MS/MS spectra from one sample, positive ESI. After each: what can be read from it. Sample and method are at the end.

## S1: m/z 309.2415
55.0549|20 C4H7+; 67.0548|44 C5H7+; 69.0704|25 C5H9+; 71.0860|16 C5H11+; 79.0546|32 C6H7+;
81.0339|36 C5H5O+; 81.0703|41 C6H9+; 83.0496|12 C5H7O+; 83.0860|12 C6H11+; 91.0545|15 C7H7+;
93.0702|32 C7H9+; 95.0494|23 C6H7O+; 95.0858|19 C7H11+; 99.0807|10 C6H11O+; 105.0700|15 C8H9+;
107.0856|22 C8H11+; 109.1013|13 C8H13+; 119.0857|12 C9H11+; 121.1012|12 C9H13+; 125.0961|10 C8H13O+;
133.1010|13 C10H13+; 135.1166|12 C10H15+; 151.1115|27 C10H15O+; 161.1325|10 C12H17+; 179.1426|18 C12H19O+;
277.2155|100 C18H29O2+; 278.2190|19; 309.2432|10 precursor
ID: Tentatively the lipid FA 18:3;O methyl ester (C19H32O3, [M+H]+). Estimated probability 0.63. tR 3.2 min.

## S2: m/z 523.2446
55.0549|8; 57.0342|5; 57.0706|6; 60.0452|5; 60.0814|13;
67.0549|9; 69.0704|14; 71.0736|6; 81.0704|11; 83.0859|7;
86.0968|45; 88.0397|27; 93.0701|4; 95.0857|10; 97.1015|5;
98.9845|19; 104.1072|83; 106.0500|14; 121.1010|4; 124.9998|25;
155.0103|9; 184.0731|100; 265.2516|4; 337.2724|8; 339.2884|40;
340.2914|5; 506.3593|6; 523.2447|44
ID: Fragments with one fitting formula: 106.0500 C3H8NO3+, 104.1072 C5H14NO+, 97.1015 C7H13+, 95.0857 C7H11+, 88.0397 C3H6NO2+, 86.0968 C5H12N+, 83.0859 C6H11+, 81.0704 C6H9+, 69.0704 C5H9+, 67.0549 C5H7+, 60.0814 C3H10N+, 60.0452 C2H6NO+, 57.0706 C4H9+, 55.0549 C4H7+. Often a marker: 104.1072 (choline); isomers are possible. Formula: undetermined. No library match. tR 3.2 min.

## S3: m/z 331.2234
55.0549|3 C4H7+; 57.0705|10 C4H9+; 60.0451|5; 67.0548|7 C5H7+; 69.0706|4 C5H9+;
71.0861|6 C5H11+; 79.0548|4 C6H7+; 81.0702|8 C6H9+; 83.0860|3 C6H11+; 85.1015|3 C6H13+;
91.0545|5 C7H7+; 93.0701|3 C7H9+; 95.0857|7 C7H11+; 97.1015|2 C7H13+; 105.0701|2 C8H9+;
109.1015|4 C8H13+; 119.0853|2 C9H11+; 121.1012|2 C9H13+; 129.0180|6; 130.0215|3;
131.0854|3 C10H11+; 133.1012|2 C10H13+; 157.0128|2; 239.2365|2 C16H31O+; 312.3252|4;
313.2734|5; 329.2460|5; 331.2235|100 precursor
ID: Tentative composition C19H32NaO3+. Estimated probability 0.59. tR 3.2 min.

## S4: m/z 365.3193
55.0549|13 C4H7+; 57.0706|10 C4H9+; 67.0548|11 C5H7+; 69.0704|19 C5H9+; 79.0546|7 C6H7+;
81.0703|38 C6H9+; 83.0859|14 C6H11+; 93.0700|7 C7H9+; 95.0858|29 C7H11+; 97.1013|8 C7H13+;
105.0701|15 C8H9+; 107.0856|7 C8H11+; 109.1012|11 C8H13+; 131.0855|8 C10H11+; 142.0776|12 C11H10+•;
145.1009|9 C11H13+; 155.0850|8 C12H11+; 157.1009|63 C12H13+; 158.1042|10; 159.1167|26 C12H15+;
169.1009|8 C13H13+; 171.1166|8 C13H15+; 183.1164|12 C14H15+; 197.1322|10 C15H17+; 199.1479|7 C15H19+;
211.1474|12 C16H19+; 225.1632|7 C17H21+; 365.3191|100 precursor
ID: Likely formula C27H44O2 ([M+H-2H2O]+, ion C27H41+). Estimated probability 0.83. tR 3.2 min.

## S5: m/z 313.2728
55.0549|31 C4H7+; 57.0342|11 C3H5O+; 57.0705|63 C4H9+; 62.0607|48; 67.0548|33 C5H7+;
69.0704|39 C5H9+; 71.0860|34 C5H11+; 79.0546|11 C6H7+; 81.0703|47 C6H9+; 83.0859|31 C6H11+;
85.1015|17 C6H13+; 91.0545|40 C7H7+; 93.0702|15 C7H9+; 95.0858|47 C7H11+; 97.1015|24 C7H13+;
107.0857|11 C8H11+; 109.1013|25 C8H13+; 111.1170|8 C8H15+; 119.0854|8 C9H11+; 121.1012|10 C9H13+;
123.1170|8 C9H15+; 133.1010|13 C10H13+; 147.1165|7 C11H15+; 149.0231|11; 161.1324|9 C12H17+;
245.2257|21 C18H29+; 263.2360|22 C18H31O+; 313.2730|100 precursor
ID: Likely formula C19H36O3 ([M+H]+, ion C19H37O3+). Estimated probability 0.81. tR 3.2 min.

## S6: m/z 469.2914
85.0287|1 C4H5O2+; 343.2233|24 C20H32NaO3+; 344.2270|6; 469.2914|100 precursor
ID: Tentative composition C27H42NaO5+. Estimated probability 0.66. tR 3.2 min.
Chance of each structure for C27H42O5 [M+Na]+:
- CC(C)CCCC(C)C1CCC2C(=CC(=O)OC3(C)CCC(O)CC3=O)C(=O)CCC21C: 10%
- trihydroxy-24-oxocalciol, C=C1C(=CC=C2CCCC3(C)C2CCC3C(C)CC(O)C(=O)C(C)(C)O)CC(O)CC1O: 4%
- something else: 86%

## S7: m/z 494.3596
55.0550|12 C4H7+; 56.0501|9 C3H6N+; 57.0706|18 C4H9+; 60.0814|9 C3H10N+; 62.0607|30 C2H8NO+;
67.0548|14 C5H7+; 69.0704|11 C5H9+; 71.0860|15 C5H11+; 75.0446|11 C3H7O2+; 81.0703|8 C6H9+;
83.0861|7 C6H11+; 84.0812|31 C5H10N+; 85.1016|8 C6H13+; 86.0968|32 C5H12N+; 95.0857|11 C7H11+;
98.9844|21 H4O4P+; 104.1072|55 C5H14NO+; 124.9998|19 C2H6O4P+; 155.0100|16 C3H8O5P+; 184.0732|71 C5H15NO4P+;
322.3457|100 C22H44N+; 323.3496|21; 340.3564|54 C22H46NO+; 341.3598|13; 453.3368|11 C23H50O6P+;
476.3490|37 C25H51NO5P+; 477.3510|10; 494.3598|86 precursor
ID: Tentatively the lipid LPC O-17:1 (C25H52NO6P, [M+H]+). Estimated probability 0.53. tR 3.2 min.

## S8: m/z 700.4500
55.0550|6 C4H7+; 56.0501|4 C3H6N+; 57.0705|17 C4H9+; 67.0548|34 C5H7+; 71.0735|17;
71.0861|9 C5H11+; 81.0703|11 C6H9+; 83.0860|5 C6H11+; 85.1015|4 C6H13+; 86.0968|100 C5H12N+;
87.1000|4; 91.0546|3; 95.0858|11 C7H11+; 97.1015|3; 109.1013|22 C8H13+;
125.0001|6; 146.9816|59 C2H5NaO4P+; 184.0732|17; 517.3852|53 C30H54NaO5+; 518.3895|18;
641.3774|87 C32H59NaO9P+; 642.3805|31; 643.3800|4; 700.4491|41 precursor
ID: Probably PC 27:1;O, C35H68NO9P, as [M+Na]+. Estimated probability 0.74. tR 3.2 min.

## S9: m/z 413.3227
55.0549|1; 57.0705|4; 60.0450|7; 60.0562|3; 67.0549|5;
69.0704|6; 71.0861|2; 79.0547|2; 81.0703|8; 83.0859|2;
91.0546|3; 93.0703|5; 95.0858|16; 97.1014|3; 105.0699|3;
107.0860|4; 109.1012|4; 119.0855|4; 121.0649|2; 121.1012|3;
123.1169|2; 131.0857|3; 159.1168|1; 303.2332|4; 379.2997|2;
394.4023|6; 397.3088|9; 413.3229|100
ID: Fragments with one fitting formula: 159.1168 C12H15+, 131.0857 C10H11+, 123.1169 C9H15+, 121.1012 C9H13+, 119.0855 C9H11+, 109.1012 C8H13+, 107.0860 C8H11+, 105.0699 C8H9+, 97.1014 C7H13+, 95.0858 C7H11+, 93.0703 C7H9+, 91.0546 C7H7+, 83.0859 C6H11+, 81.0703 C6H9+, 79.0547 C6H7+, 71.0861 C5H11+, 69.0704 C5H9+, 67.0549 C5H7+, 60.0450 C2H6NO+, 57.0705 C4H9+, 55.0549 C4H7+. Often a marker: 91.0546 (benzyl or tropylium); isomers are possible. Formula: undetermined. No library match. tR 3.3 min.

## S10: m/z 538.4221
60.0814|12 C3H10N+; 71.0735|4; 86.0968|29 C5H12N+; 98.9844|4; 102.0552|4 C4H8NO2+;
104.1072|100 C5H14NO+; 105.1105|4; 124.9998|18 C2H6O4P+; 184.0732|21 C5H15NO4P+; 538.4232|25 precursor
ID: Likely formula C28H60NO6P ([M+H]+, ion C28H61NO6P+). Class: Glycerophospholipids. Estimated probability 0.88. tR 3.3 min.

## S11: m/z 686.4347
55.0550|5 C4H7+; 57.0705|13 C4H9+; 60.0814|6 C3H10N+; 67.0548|11 C5H7+; 69.0705|5 C5H9+;
71.0735|11; 71.0862|8 C5H11+; 79.0547|4; 81.0704|11 C6H9+; 83.0859|3;
85.1015|5 C6H13+; 86.0968|73 C5H12N+; 91.0547|6 C7H7+; 93.0703|5 C7H9+; 95.0858|24 C7H11+;
98.9844|3; 105.0701|3; 109.1013|4 C8H13+; 124.9998|21; 146.9816|26 C2H5NaO4P+;
184.0732|100; 503.3699|16 C29H52NaO5+; 504.3740|5; 545.4193|7 C32H58NaO5+; 627.3613|30 C31H57NaO9P+;
628.3654|10; 629.3709|3; 686.4352|15 precursor
ID: Tentative composition C34H66NNaO9P+. This ion alone may not settle the call. Estimated probability 0.83. tR 3.3 min.

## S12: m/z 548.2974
55.0549|6 C4H7+; 57.0705|15 C4H9+; 62.0607|15 C2H8NO+; 67.0548|11 C5H7+; 69.0705|8 C5H9+;
71.0861|9 C5H11+; 81.0704|12 C6H9+; 85.1017|7 C6H13+; 86.0968|29 C5H12N+; 88.0396|7 C3H6NO2+;
95.0859|13 C7H11+; 98.9846|11; 104.1072|100 C5H14NO+; 105.1103|8; 120.9661|11;
124.9999|7; 133.1010|10 C10H13+; 146.9816|11 C2H5NaO4P+; 184.0733|25; 207.9978|14 C3H8NNaO6P+;
341.3041|18 C21H41O3+; 443.2530|11 C21H41NaO6P+; 461.2624|26; 487.2791|24 C23H45NaO7P+; 488.2811|9;
507.2697|6 C22H45NaO9P+; 546.3426|15; 548.2943|30 precursor
ID: Probably LPS 18:0, C24H48NO9P, as [M+Na]+. Estimated probability 0.80. tR 3.3 min.

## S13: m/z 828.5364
60.0814|6 C3H10N+; 71.0735|4; 86.0968|34 C5H12N+; 104.1072|4; 124.9998|24 C2H6O4P+;
184.0731|100 C5H15NO4P+; 185.0767|4
ID: Tentative composition C44H79NO11P+. Estimated probability 0.87. tR 3.3 min.

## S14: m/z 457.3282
57.0340|1 C3H5O+; 57.0705|1 C4H9+; 60.0814|2; 67.0546|1 C5H7+; 69.0703|1 C5H9+;
81.0702|2 C6H9+; 85.0288|24 C4H5O2+; 86.0321|1; 93.0701|1 C7H9+; 95.0855|1 C7H11+;
148.9972|3; 457.3278|100 precursor
ID: Tentative composition C27H46NaO4+. This ion alone may not settle the call. Estimated probability 0.50. tR 3.3 min.

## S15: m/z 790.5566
60.0814|6 C3H10N+; 71.0734|3; 86.0968|29 C5H12N+; 104.1072|3; 124.9998|19 C2H6O4P+;
184.0731|100 C5H15NO4P+; 185.0766|4
ID: Tentatively the lipid PC 34:2;O2 (C42H80NO10P, [M+H]+). Estimated probability 0.64. tR 3.3 min.

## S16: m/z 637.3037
55.0544|7 C4H7+; 57.0700|57 C4H9+; 65.0391|6 C5H5+; 83.0495|78 C5H7O+; 86.0968|7;
91.0546|15 C7H7+; 98.9845|8 H4O4P+; 105.0700|9 C8H9+; 119.0856|6 C9H11+; 141.0697|14 C11H9+;
147.1166|53 C11H15+; 148.1198|7; 151.0153|10 C4H8O4P+; 159.0801|10 C11H11O+; 163.0151|8 C5H8O4P+;
175.0153|12 C6H8O4P+; 184.0731|23 C9H12O4+•; 227.0464|9 C10H12O4P+; 239.0464|13 C11H12O4P+; 337.0227|94;
338.0259|12; 393.0853|27 C15H23O8P2+; 469.1162|14 C21H27O8P2+; 525.1787|25 C25H35O8P2+; 526.1824|7;
581.2416|100 C29H43O8P2+; 582.2445|31; 637.3040|47 precursor
ID: Tentative composition C33H51O8P2+. Estimated probability 0.66. tR 3.3 min.
Chance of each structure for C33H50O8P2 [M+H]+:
- CC(C)(C)c1ccc(OP2(=O)OCC3(CO2)COP(=O)(Oc2ccc(C(C)(C)C)cc2C(C)(C)C)OC3)c(C(C)(C)C)c1: 49%
- something else: 51%

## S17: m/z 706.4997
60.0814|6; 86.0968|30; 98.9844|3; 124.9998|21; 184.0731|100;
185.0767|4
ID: Formula candidates: C37H73NO9P+ 0.79. Top candidate: [M+H]+ of C37H72NO9P. If C37H73NO9P+: fragments: 184.0731 C5H15NO4P+, 124.9998 C2H6O4P+, 86.0968 C5H12N+, 60.0814 C3H10N+. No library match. tR 3.4 min.

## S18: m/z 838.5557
60.0814|6 C3H10N+; 71.0734|4; 86.0968|34 C5H12N+; 98.9844|4; 104.1072|3;
124.9997|23; 184.0731|100; 185.0767|5
ID: Tentative composition C44H82NNaO10P+. Class: Glycerophospholipids. This ion alone may not settle the call. Estimated probability 0.73. tR 3.4 min.

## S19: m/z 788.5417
60.0814|7 C3H10N+; 71.0734|3; 86.0968|31 C5H12N+; 98.9844|3; 104.1072|3;
124.9997|21 C2H6O4P+; 184.0731|100 C5H15NO4P+; 185.0767|4
ID: Probably PS 36:2, C42H78NO10P, as [M+H]+. Estimated probability 0.85. tR 3.4 min.

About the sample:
Sample origin: Mus musculus
MS platform: Q Exactive Plus
Study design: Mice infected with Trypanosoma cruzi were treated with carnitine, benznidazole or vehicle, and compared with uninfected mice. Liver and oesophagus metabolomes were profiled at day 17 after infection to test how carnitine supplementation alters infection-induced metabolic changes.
Time: 17 days after infection
Strain: C3H/HeJ
Material: oesophagus
Method: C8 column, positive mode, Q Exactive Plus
Treatment: infected, carnitine
Health: acute Chagas disease
Dataset: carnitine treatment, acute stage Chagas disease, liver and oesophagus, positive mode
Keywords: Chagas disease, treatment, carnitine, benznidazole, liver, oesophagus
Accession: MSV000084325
